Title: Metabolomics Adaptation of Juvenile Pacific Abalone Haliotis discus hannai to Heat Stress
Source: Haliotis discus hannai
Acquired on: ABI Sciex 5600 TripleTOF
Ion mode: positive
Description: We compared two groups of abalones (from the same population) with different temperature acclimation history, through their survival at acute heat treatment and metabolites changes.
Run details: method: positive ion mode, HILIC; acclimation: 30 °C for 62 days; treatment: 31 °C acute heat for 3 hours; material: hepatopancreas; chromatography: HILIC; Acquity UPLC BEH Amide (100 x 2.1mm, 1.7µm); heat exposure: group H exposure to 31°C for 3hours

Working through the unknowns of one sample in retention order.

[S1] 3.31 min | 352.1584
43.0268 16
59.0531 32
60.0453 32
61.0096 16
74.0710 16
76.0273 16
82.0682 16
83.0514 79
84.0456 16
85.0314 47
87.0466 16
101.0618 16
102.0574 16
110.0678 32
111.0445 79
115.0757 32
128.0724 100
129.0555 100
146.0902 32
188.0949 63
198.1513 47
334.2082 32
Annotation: By mass alone: 102.0574 C4H8NO2+, 101.0618 C5H9O2+, 84.0456 C4H6NO+, 83.0514 C5H7O+, 74.0710 C2H8N3+, 60.0453 C2H6NO+. Possible markers: 84.0456 (glutamate or glutamine fragment). No confident formula. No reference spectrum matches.

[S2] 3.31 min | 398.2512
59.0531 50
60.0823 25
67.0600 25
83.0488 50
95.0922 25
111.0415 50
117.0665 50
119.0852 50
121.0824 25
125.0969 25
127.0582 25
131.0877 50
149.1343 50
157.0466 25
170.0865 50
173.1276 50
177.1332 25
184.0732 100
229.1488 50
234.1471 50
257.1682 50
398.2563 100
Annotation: By mass alone: 149.1343 C11H17+, 60.0823 C3H10N+. No confident formula. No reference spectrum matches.

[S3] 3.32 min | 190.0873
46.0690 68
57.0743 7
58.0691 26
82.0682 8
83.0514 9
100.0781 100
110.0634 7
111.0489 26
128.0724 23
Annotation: Tentative composition C8H14NO4+. The selected precursor is its M+2 isotope peak.
